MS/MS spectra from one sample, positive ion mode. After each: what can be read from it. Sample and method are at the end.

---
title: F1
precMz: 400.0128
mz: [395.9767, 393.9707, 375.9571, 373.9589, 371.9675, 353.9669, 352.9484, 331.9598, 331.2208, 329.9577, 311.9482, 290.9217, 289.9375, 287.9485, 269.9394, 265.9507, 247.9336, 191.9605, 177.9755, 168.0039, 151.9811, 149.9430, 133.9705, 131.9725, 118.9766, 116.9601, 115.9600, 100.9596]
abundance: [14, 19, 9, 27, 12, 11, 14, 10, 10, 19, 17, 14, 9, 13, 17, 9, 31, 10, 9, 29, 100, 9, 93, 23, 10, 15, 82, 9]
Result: Reads as inorganic or metal-containing ion. Retention 814 s.

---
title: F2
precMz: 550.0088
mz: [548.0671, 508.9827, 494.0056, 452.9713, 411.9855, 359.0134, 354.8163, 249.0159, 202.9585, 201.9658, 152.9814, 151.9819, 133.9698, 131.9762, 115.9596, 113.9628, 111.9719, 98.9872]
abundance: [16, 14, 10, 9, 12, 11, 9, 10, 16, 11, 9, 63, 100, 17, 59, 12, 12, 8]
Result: Reads as inorganic or metal-containing ion. Retention 785 s.

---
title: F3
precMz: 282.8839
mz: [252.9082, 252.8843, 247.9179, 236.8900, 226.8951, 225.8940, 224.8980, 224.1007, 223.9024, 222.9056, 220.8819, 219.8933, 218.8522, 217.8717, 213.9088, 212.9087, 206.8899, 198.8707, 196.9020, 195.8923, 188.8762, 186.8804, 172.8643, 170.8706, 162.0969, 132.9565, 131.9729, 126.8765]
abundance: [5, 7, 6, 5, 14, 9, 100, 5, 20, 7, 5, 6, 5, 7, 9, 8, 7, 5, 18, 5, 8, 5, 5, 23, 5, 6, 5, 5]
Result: Reads as inorganic or metal-containing ion. Retention 740 s.

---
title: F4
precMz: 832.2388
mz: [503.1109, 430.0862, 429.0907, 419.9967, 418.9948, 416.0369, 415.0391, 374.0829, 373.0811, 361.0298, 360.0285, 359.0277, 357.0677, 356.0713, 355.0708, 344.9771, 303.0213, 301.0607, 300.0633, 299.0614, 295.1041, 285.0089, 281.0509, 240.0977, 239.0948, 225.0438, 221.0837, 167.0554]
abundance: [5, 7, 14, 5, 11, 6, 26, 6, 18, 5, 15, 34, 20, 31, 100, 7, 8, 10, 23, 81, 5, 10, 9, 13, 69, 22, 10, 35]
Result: Reads as siloxane background ion. Retention 717 s.

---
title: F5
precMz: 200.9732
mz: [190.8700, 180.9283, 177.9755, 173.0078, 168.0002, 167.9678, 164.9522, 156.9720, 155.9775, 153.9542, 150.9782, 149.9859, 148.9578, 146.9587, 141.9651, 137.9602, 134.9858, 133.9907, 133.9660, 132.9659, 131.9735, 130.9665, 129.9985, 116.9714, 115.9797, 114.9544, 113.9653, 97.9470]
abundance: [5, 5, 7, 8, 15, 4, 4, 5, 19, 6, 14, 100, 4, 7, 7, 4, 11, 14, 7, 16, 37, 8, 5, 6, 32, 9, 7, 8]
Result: Reads as inorganic or metal-containing ion. Retention 748 s.

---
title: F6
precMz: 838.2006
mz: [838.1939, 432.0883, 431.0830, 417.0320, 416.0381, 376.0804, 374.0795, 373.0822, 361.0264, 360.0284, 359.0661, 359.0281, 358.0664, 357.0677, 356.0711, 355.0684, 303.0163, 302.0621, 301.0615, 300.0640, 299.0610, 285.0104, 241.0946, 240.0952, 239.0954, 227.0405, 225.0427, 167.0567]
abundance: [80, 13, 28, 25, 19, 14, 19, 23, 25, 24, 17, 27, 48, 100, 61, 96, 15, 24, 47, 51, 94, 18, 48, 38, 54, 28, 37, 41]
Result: No confident formula. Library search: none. Retention 721 s.

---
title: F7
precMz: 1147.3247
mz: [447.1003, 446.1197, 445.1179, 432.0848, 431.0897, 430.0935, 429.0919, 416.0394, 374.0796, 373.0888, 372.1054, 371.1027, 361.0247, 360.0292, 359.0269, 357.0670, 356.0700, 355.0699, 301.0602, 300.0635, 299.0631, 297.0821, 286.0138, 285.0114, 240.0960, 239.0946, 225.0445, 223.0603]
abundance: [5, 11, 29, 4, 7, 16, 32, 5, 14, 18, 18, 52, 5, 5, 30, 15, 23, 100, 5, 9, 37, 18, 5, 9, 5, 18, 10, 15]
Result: Reads as siloxane background ion. Retention 686 s.

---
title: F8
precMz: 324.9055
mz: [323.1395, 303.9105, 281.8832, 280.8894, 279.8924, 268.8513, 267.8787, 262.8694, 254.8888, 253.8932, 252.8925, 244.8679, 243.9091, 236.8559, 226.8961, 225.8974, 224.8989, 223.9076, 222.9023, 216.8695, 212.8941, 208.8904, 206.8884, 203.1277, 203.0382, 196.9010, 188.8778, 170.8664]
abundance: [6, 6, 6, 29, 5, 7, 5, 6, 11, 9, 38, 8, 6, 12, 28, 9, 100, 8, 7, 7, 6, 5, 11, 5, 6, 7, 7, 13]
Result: Reads as inorganic or metal-containing ion. Retention 755 s.

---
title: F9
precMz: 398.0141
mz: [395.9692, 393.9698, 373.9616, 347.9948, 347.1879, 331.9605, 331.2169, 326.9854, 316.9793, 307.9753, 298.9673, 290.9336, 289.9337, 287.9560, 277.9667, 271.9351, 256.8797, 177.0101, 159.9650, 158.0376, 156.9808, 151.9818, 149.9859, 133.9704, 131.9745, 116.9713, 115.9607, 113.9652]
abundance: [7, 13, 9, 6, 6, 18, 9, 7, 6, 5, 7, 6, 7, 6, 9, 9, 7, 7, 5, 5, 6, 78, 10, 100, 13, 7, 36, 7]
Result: Reads as inorganic or metal-containing ion. Retention 815 s.

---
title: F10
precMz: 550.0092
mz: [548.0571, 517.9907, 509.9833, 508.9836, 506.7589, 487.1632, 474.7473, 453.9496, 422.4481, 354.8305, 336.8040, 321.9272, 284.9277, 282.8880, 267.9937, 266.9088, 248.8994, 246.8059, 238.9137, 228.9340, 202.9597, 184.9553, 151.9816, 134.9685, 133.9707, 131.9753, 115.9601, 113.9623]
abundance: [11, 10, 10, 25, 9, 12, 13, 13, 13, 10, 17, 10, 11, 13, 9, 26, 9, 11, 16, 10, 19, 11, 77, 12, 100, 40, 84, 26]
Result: Reads as inorganic or metal-containing ion. Retention 753 s.

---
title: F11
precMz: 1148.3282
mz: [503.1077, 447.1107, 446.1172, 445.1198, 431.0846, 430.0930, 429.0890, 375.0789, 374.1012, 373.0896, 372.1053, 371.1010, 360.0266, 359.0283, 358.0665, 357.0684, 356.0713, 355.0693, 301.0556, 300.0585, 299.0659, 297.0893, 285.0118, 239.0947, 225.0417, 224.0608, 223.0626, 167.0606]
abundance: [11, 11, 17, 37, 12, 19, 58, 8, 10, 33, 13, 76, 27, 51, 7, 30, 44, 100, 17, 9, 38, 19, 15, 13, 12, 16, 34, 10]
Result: Reads as siloxane background ion. Retention 688 s.

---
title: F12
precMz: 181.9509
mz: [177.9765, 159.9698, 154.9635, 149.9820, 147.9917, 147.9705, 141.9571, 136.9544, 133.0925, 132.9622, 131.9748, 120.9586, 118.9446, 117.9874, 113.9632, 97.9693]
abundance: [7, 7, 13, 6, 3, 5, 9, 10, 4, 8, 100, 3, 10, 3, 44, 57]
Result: Reads as inorganic or metal-containing ion. Retention 803 s.

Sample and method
Instrument: maXis
Run type: blank
Method: positive ESI, C18, maXis qTOF
Project: BileAcid - AnimalExtracts 88 positive
Accession: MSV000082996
